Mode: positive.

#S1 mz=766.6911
467.409,96 (C29H55O4+) / 521.456,100 (C33H61O4+) / 549.488,95 (C35H65O4+)
What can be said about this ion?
Ion formula probably C47H92NO6+.

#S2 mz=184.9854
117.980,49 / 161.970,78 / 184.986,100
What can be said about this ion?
Reads as inorganic or metal-containing ion. This scan alone may not settle the call.

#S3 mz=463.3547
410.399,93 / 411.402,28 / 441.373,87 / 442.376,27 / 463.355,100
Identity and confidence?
The ion is C30H48NaO2+. Another ion of the same compound would help confirm this. Some main peaks are unassigned, so the spectrum may be mixed.

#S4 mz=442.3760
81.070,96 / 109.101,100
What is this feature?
The ion is C30H49O2+. The selected precursor is its M+1 isotope peak.

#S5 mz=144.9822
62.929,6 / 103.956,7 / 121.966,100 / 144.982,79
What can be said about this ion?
Reads as inorganic or metal-containing ion.

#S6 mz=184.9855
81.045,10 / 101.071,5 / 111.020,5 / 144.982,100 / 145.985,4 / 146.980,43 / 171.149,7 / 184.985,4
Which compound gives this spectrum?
Reads as inorganic or metal-containing ion. This scan alone may not settle the call.

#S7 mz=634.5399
598.520,100 (C39H68NO3+ (loss of 2 H2O)) / 616.526,61
What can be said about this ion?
The ion is C39H72NO5+.

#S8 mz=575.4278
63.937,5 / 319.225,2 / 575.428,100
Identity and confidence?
The ion is C33H60NaO6+. Another ion of the same compound would help confirm this.

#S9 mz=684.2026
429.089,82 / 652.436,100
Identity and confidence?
Reads as siloxane background ion. This scan alone may not settle the call.

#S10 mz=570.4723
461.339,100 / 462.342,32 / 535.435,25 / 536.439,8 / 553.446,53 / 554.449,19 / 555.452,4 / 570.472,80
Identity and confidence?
The ion is C33H64NO6+. Another ion of the same compound would help confirm this.

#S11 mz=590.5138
554.493,15 (C37H64NO2+ (loss of 2 H2O)) / 572.504,100 (C37H66NO3+ (loss of H2O)) / 590.518,22 (precursor)
Which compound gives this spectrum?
The ion is C37H68NO4+.

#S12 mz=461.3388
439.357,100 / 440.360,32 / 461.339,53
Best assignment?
The ion is C30H46NaO2+. Another ion of the same compound would help confirm this. Some main peaks are unassigned, so the spectrum may be mixed.

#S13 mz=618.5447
82.065,89 (C5H8N+) / 600.534,100 (C39H70NO3+ (loss of H2O))
Identity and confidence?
C39H72NO4+; most likely C39H71NO4 as [M+H]+. No structure assigned. This scan alone may not settle the call.
Ranked candidates for C39H71NO4 [M+H]+: 11% CCCCCCCCCCCCCCCCCCCC(=O)NC(CO)C(O)C(O)CCCCCCCCCc1ccccc1 (in silico); 3% CCCCCCCCCCCCCCC(O)C(O)C(CO)NC(=O)CCCCCCCCCCCCCCc1ccccc1 (in silico); 86% other

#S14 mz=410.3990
55.054,11 (C4H7+) / 62.060,100 (C2H8NO+) / 69.070,12 (C5H9+) / 410.399,38 (precursor)
What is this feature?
Likely the lipid NAE 24:1 (C26H51NO2, [M+H]+).

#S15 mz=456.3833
81.070,100 (C6H9+) / 95.085,78 (C7H11+) / 109.101,65 (C8H13+)
Annotation?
The ion is C30H50NO2+.

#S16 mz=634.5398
598.519,100 (C39H68NO3+ (loss of 2 H2O)) / 616.529,67 (C39H70NO4+ (loss of H2O)) / 634.535,13 (precursor)
Which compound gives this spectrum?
The ion is C39H72NO5+.

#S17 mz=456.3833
55.054,23 (C4H7+) / 60.044,24 / 67.054,40 (C5H7+) / 69.034,49 (C4H5O+) / 69.070,33 (C5H9+) / 81.070,88 (C6H9+) / 93.070,43 (C7H9+) / 95.086,74 (C7H11+) / 105.070,33 (C8H9+) / 107.086,61 (C8H11+) / 109.101,53 (C8H13+) / 119.086,31 (C9H11+) / 121.101,26 (C9H13+) / 125.096,25 (C8H13O+) / 133.101,26 (C10H13+) / 228.232,34 (C14H30NO+) / 438.431,100
What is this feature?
The ion is C30H50NO2+. This scan alone may not settle the call.

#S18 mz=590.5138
82.065,72 (C5H8N+) / 94.065,60 (C6H8N+) / 572.503,100 (C37H66NO3+ (loss of H2O))
Annotation?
C37H68NO4+; most likely C37H67NO4 as [M+H]+. No structure assigned. This scan alone may not settle the call.

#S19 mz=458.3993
81.070,100 (C6H9+) / 107.086,77 (C8H11+)
What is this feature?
C30H52NO2+; most likely C30H48O2 as [M+NH4]+. No structure assigned. This scan alone may not settle the call.

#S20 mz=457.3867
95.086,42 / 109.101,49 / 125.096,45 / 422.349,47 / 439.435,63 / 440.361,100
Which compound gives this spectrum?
The ion is C30H50NO2+. The selected precursor is its M+1 isotope peak.

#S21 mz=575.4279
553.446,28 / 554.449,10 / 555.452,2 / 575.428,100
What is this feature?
The ion is C33H60NaO6+. Another ion of the same compound would help confirm this.

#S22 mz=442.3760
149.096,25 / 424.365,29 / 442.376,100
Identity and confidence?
The ion is C30H49O2+. The selected precursor is its M+1 isotope peak.

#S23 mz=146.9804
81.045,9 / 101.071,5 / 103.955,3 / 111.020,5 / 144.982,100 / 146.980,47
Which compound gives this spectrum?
Reads as inorganic or metal-containing ion.

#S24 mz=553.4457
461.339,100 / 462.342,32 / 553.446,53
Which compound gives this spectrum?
The ion is C33H61O6+. This scan alone may not settle the call. Some main peaks are unassigned, so the spectrum may be mixed.

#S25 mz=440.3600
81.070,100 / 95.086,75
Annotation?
The ion is C30H47O2+. The selected precursor is its M+1 isotope peak.
